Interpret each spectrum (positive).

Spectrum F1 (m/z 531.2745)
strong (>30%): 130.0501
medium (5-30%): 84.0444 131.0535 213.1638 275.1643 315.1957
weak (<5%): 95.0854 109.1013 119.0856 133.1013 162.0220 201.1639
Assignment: By mass alone: 130.0501 C5H8NO3+, 84.0444 C4H6NO+. No confident formula. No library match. RT = 3.1 min

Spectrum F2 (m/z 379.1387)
strong (>30%): 137.0599 [C8H9O2+]
medium (5-30%): 91.0542 [C7H7+] 116.0707 119.0493 [C8H7O+] 138.0633 164.0705 210.1126 211.0602 [C10H11O5+]
weak (<5%): 86.0964 165.0547 281.1284 291.1950
Assignment: Likely formula C19H22O8 ([M+H]+, ion C19H23O8+). RT = 3.1 min.
Possible structures for C19H22O8 [M+H]+ (probability): Oleuropein aglycone, CC=C1C(O)OC=C(C(=O)OC)C1CC(=O)OCCc1ccc(O)c(O)c1, p=30%; 2-(3,4-Dihydroxyphenylethyl)-6-epi-elenaiate, COC(=O)C1=COC(C)C(C=O)C1CC(=O)OCCc1ccc(O)c(O)c1, p=27%; CC=C(C=O)C(CC(=O)OCCc1ccc(O)c(O)c1)C(C=O)C(=O)OC, p=3%; none of these, p=40%

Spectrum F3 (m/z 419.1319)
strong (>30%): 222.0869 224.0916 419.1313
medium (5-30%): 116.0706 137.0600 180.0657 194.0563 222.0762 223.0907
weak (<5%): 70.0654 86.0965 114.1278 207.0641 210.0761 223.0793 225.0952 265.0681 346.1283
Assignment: By mass alone: 137.0600 C8H9O2+, 116.0706 C5H10NO2+. No confident formula. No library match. RT = 3.1 min

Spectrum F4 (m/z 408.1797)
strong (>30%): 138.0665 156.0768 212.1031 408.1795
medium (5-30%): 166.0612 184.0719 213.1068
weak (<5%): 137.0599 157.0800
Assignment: By mass alone: 156.0768 C6H10N3O2+, 138.0665 C6H8N3O+. Formula candidates: C16H30N3O7S+ (score 0.27, explains 87%). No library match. RT = 3.2 min

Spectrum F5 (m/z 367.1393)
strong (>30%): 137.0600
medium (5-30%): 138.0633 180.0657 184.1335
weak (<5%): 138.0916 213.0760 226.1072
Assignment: By mass alone: 137.0600 C8H9O2+. Formula candidates: C19H19N4O4+ (score 0.19, explains 89%). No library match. RT = 3.2 min

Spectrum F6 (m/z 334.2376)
strong (>30%): 210.1126 [C11H16NO3+] 334.2375 [C20H32NO3+ (precursor)]
medium (5-30%): 133.0650 [C9H9O+] 137.0599 [C8H9O2+] 211.1160
weak (<5%): 69.0701 97.0648 126.0916 [C7H12NO+] 130.0652 [C9H8N+] 138.0635 138.0916 [C8H12NO+] 150.0551 [C8H8NO2+] 150.0911 179.0701 192.1021 [C11H14NO2+] 281.1172 290.2112
Assignment: Likely formula C20H31NO3 ([M+H]+, ion C20H32NO3+). RT = 3.2 min

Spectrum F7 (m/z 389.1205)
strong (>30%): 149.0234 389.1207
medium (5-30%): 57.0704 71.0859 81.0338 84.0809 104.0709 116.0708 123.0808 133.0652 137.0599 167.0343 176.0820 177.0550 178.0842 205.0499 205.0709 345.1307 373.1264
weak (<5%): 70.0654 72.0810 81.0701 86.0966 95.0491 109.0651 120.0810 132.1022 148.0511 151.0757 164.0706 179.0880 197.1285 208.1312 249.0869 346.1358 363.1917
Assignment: By mass alone: 123.0808 C8H11O+, 116.0708 C5H10NO2+, 104.0709 C4H10NO2+, 84.0809 C5H10N+, 81.0338 C5H5O+, 71.0859 C5H11+, 57.0704 C4H9+. No confident formula. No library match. RT = 3.2 min

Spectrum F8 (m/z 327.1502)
strong (>30%): 109.0449 [C7H6F+] 262.1027 [C18H13FN+ (loss of CH7NO2)] 291.1290 [C19H16FN2+ (loss of 2 H2O)]
medium (5-30%): 110.0483 116.0495 [C8H6N+] 151.0393 163.0388 176.1072 [C11H14NO+] 179.0340 234.0711 [C16H9FN+ (loss of C3H11NO2)] 257.0811 260.0867 [C18H11FN+ (loss of CH9NO2)] 263.1064 274.1033 [C19H13FN+ (loss of 2 H2O + NH3)] 292.1326 309.1395 [C19H18FN2O+ (loss of H2O)] 310.1434
weak (<5%): 81.0337 81.0701 [C6H9+] 86.0965 95.0493 97.0650 107.0857 109.1014 121.0652 123.0444 [C7H7O2+] 135.0445 137.0602 138.0718 166.0655 168.1022 195.0923 240.0812 298.2175
Assignment: Tentatively N#Cc1ccc2c(c1)COC2(CCCNCO)c1ccc(F)cc1 or a related isomer (C19H19FN2O2, [M+H]+). Class: Benzene and substituted derivatives. RT = 3.2 min.
Possible structures for C19H19FN2O2 [M+H]+ (probability): N#Cc1ccc2c(c1)COC2(CCCNCO)c1ccc(F)cc1, p=32%; CN(O)CCCC1(c2ccc(F)cc2)OCc2cc(C#N)ccc21 (in silico), p=6%; none of these, p=62%

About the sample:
Sample origin: Homo sapiens
MS platform: Q Exactive
Clinical group: schizophrenia
Material: stool
Method: positive mode, Q Exactive
Title: Schizophrenia and aging study
